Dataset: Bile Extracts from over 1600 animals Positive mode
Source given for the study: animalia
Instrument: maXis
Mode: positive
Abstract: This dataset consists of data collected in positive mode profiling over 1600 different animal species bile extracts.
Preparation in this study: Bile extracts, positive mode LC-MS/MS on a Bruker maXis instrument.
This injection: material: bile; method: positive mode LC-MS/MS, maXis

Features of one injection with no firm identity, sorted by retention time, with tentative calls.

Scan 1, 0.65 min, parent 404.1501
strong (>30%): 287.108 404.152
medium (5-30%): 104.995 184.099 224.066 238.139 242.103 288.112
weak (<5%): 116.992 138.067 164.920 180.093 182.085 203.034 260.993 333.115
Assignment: Ion formula probably C15H27NNaO10+. This scan alone may not settle the call.

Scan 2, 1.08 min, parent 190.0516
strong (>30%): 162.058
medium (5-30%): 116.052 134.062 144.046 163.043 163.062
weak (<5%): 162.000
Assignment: Formula candidates: C7H12NO3S+ (score 0.20, explains 40%). Precursor loses CO to 162.058, CH2O2 to 144.046, C2H2O3 to 116.052.

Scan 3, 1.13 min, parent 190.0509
strong (>30%): 162.057 [C9H8NO2+ (loss of CO)]
medium (5-30%): 116.051 [C8H6N+ (loss of C2H2O3)] 144.048 163.057
weak (<5%): 134.064 145.048
Assignment: [M+H]+ of C10H7NO3, probably Kynurenic acid, O=C(O)c1cc(=O)c2ccccc2[nH]1. Estimated probability 0.80.
Ranked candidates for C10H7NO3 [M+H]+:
Kynurenic acid, O=C(O)c1cc(=O)c2ccccc2[nH]1, p=80%
8-hydroxy-2-quinolinecarboxylic acid, O=C(O)c1ccc2cccc(O)c2n1, p=5%
none of these, p=15%

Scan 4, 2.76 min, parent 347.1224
strong (>30%): 138.056 [C7H8NO2+] 164.073 208.060 [C10H10NO4+] 226.086 [C14H12NO2+] 240.105 241.096 256.092 259.111 268.086 287.103 [C15H15N2O4+ (loss of C2H4O2)] 301.105 301.120 [C16H17N2O4+ (loss of CH2O2)] 319.126 347.125 [C17H19N2O6+ (precursor)]
medium (5-30%): 198.090 199.097 [C10H15O4+] 213.103 [C13H13N2O+] 227.089 255.111 269.094 [C15H13N2O3+ (loss of C2H6O3)] 283.110 [C16H15N2O3+ (loss of CH2O2 + H2O)] 284.098
Assignment: C17H19N2O6+; most likely C17H18N2O6 as [M+H]+. No structure assigned. Estimated probability 0.73.

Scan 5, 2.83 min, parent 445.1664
strong (>30%): 126.024 271.061 [C7H15N2O7S+] 302.141 [C14H24NO4S+] 320.154 [C14H26NO5S+]
medium (5-30%): 107.086 [C8H11+] 135.119 [C10H15+] 147.118 [C11H15+] 149.135 165.128 [C11H17O+] 167.141 175.116 [C9H19OS+] 177.133 [C9H21OS+] 193.122 [C12H17O2+] 195.135 [C7H19N2O4+] 256.186 272.134 274.150 [C13H24NO3S+] 290.138 292.154 300.128 [C14H22NO4S+] 303.145 318.135
Assignment: C16H33N2O8S2+; most likely C16H32N2O8S2 as [M+H]+. No structure assigned. This scan alone may not settle the call. Estimated probability 0.84.
Ranked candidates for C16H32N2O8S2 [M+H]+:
O=C(CCCCCCCCCCC(=O)NCCS(=O)(=O)O)NCCS(=O)(=O)O (in silico), p=16%
none of these, p=84%

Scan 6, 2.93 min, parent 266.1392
strong (>30%): 132.082 [C9H10N+] 178.087 [C10H12NO2+ (loss of C4H8O2)]
medium (5-30%): 105.078 120.085 179.092 202.090 205.097 220.114
weak (<5%): 107.039 112.078 119.078 131.054 133.088 143.046 143.087 160.101 162.063 163.088 164.074 179.138 195.112 249.012
Assignment: Composition C14H20NO4+; not identified further. This scan alone may not settle the call. Estimated probability 0.95.

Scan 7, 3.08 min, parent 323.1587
strong (>30%): 136.077 [C8H10NO+] 164.072 [C9H10NO2+]
medium (5-30%): 124.077 [C7H10NO+] 165.074 182.082 [C9H12NO3+]
weak (<5%): 96.084 133.102 137.081 138.089 140.072 151.117 165.052 179.107 [C11H15O2+] 183.096
Assignment: Ion formula probably C16H23N2O5+. Estimated probability 0.51.

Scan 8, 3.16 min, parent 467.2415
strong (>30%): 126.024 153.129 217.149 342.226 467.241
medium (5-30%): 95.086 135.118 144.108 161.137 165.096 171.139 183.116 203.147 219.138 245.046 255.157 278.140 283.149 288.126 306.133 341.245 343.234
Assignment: By mass alone: 135.118 C10H15+, 95.086 C7H11+.

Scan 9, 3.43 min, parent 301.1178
strong (>30%): 227.086 227.118 [C14H15N2O+ (loss of C2H2O3)] 240.088 255.113 [C15H15N2O2+ (loss of CH2O2)] 256.101
medium (5-30%): 162.056 [C9H8NO2+] 182.096 [C13H12N+] 186.091 [C12H12NO+] 199.125 200.113 210.092 [C14H12NO+ (loss of C2H5NO3)] 211.084 212.096 213.103 [C13H13N2O+ (loss of C3H4O3)] 214.087 [C13H12NO2+ (loss of C3H5NO2)] 225.071 226.074 228.100 239.081 [C14H11N2O2+ (loss of C2H6O2)] 241.096 [C14H13N2O2+ (loss of C2H4O2)] 242.096 257.120
Assignment: C16H17N2O4+; most likely C16H16N2O4 as [M+H]+. No structure assigned. Estimated probability 0.82.

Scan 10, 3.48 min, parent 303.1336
strong (>30%): 229.133 [C14H17N2O+ (loss of C2H2O3)] 257.130 [C15H17N2O2+ (loss of CH2O2)] 258.116
medium (5-30%): 164.073 173.071 [C10H9N2O+] 201.134 212.101 214.123 [C14H16NO+ (loss of C2H3NO3)] 228.089 229.097 [C13H13N2O2+ (loss of C3H6O2)] 230.119 [C14H16NO2+ (loss of C2H3NO2)] 242.111 243.108 256.111 259.123
weak (<5%): 122.063 159.113 184.109 187.101 213.073 225.065 227.119 [C14H15N2O+ (loss of C2H4O3)]
Assignment: C16H19N2O4+; most likely C16H18N2O4 as [M+H]+. No structure assigned. Estimated probability 0.81.

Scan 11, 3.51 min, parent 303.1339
strong (>30%): 229.133 [C14H17N2O+ (loss of C2H2O3)] 255.112 [C15H15N2O2+ (loss of CH4O2)] 257.130 [C15H17N2O2+ (loss of CH2O2)] 258.105
medium (5-30%): 95.088 122.064 136.078 187.091 201.069 201.104 [C12H13N2O+] 201.142 212.110 214.089 214.122 [C14H16NO+ (loss of C2H3NO3)] 215.114 227.119 [C14H15N2O+ (loss of C2H4O3)] 228.086 230.120 241.098 [C14H13N2O2+ (loss of C2H6O2)] 243.109 256.087 256.118
Assignment: C16H19N2O4+; most likely C16H18N2O4 as [M+H]+. No structure assigned. Estimated probability 0.80.

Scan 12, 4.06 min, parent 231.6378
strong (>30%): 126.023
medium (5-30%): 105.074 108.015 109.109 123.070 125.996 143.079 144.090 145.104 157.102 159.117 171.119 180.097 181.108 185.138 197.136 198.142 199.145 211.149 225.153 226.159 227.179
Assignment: No annotation.

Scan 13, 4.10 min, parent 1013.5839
strong (>30%): 462.268 463.265 480.276 498.288 499.289
medium (5-30%): 309.254 [C18H33N2O2+] 337.251 338.259 355.264 [C24H35O2+] 460.255 464.272 [C22H42NO7S+] 481.279 482.269 [C32H36NO3+] 498.181 500.283 516.291
weak (<5%): 126.024 337.206 356.267 373.270 465.280 517.294
Assignment: Ion formula probably C52H89N2O13S2+. This ion alone may not settle the call. Estimated probability 0.80.

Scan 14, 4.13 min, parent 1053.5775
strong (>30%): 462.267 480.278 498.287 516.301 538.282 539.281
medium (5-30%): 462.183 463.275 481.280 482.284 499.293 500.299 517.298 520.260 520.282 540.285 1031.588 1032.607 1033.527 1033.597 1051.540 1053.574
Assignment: Composition C52H90N2NaO14S2+; not identified further. Estimated probability 1.00.

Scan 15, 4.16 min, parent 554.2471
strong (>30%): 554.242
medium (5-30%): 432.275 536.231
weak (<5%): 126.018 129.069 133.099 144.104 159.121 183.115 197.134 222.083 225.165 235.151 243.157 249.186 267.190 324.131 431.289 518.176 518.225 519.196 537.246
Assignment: By mass alone: 144.104 C7H14NO2+.

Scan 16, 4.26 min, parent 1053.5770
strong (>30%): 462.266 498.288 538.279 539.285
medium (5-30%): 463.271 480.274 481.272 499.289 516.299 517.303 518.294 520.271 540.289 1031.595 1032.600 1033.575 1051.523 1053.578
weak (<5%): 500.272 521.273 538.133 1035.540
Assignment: Composition C52H90N2NaO14S2+; not identified further. Class: Steroids and steroid derivatives. Estimated probability 1.00.

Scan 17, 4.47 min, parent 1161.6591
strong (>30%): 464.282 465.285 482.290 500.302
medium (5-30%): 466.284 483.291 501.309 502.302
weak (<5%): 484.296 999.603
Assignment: Ion formula probably C60H102N2NaO14S2+. This ion alone may not settle the call. Estimated probability 0.71.

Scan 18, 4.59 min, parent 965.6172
strong (>30%): 464.282
medium (5-30%): 337.255 412.283 413.288 430.300 465.285 466.280 466.299 482.295 500.302 522.284
weak (<5%): 215.182 339.270 [C24H35O+] 340.263 414.281 431.305 448.311 462.265 464.165 467.317 483.285 501.315
Assignment: Ion formula probably C54H93O10S2+. This ion alone may not settle the call. Estimated probability 0.71.

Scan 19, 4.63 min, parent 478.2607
strong (>30%): 126.023 [C2H8NO3S+] 175.115 [C9H19OS+] 175.148 [C13H19+] 189.129 [C13H17O+] 208.066 [C7H14NO4S+] 217.161 [C15H21O+] 229.162 [C13H25OS+] 335.235 353.246 478.261 [C26H40NO5S+ (precursor)]
medium (5-30%): 145.104 [C8H17S+] 159.118 [C12H15+] 161.097 [C11H13O+] 161.137 [C9H21S+] 177.129 [C12H17O+] 185.135 [C11H21S+] 199.149 [C15H19+] 211.149 [C16H19+] 239.179 [C18H23+] 257.189 [C18H25O+] 342.175 [C17H28NO4S+] 354.254
Assignment: C26H40NO5S+; most likely C26H39NO5S as [M+H]+. No structure assigned. Estimated probability 0.90.
Ranked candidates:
CC(CCC(=O)NCCS(=O)(=O)O)C1CCC2C3C=CC4=CC(=O)CCC4(C)C3CCC12C as [M+H]+ (in silico), p=17%
CC(CCC(=O)NCCS(=O)(=O)O)C1CCC2C3C(O)CC4=CC(=O)CCC4(C)C3CCC12C as [M+H-H2O]+, p=6%
none of these, p=77%

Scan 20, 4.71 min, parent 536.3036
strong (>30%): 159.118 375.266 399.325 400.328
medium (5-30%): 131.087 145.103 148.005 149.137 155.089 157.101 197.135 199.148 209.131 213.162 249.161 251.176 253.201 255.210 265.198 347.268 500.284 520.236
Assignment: Precursor loses 2 H2O to 500.284. By mass alone: 159.118 C12H15+, 131.087 C10H11+.

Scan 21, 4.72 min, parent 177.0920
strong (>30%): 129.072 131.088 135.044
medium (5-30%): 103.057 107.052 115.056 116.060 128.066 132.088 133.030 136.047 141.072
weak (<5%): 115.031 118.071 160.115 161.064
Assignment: Precursor loses CH2O2 to 131.088. By mass alone: 129.072 C10H9+, 115.056 C9H7+.

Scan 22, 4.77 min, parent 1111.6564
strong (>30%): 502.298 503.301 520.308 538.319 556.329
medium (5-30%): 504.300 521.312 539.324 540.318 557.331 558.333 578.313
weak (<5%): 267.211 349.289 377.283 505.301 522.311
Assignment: Ion formula probably C58H99N2O14S2+. Some main peaks are unassigned, so the spectrum may be mixed.
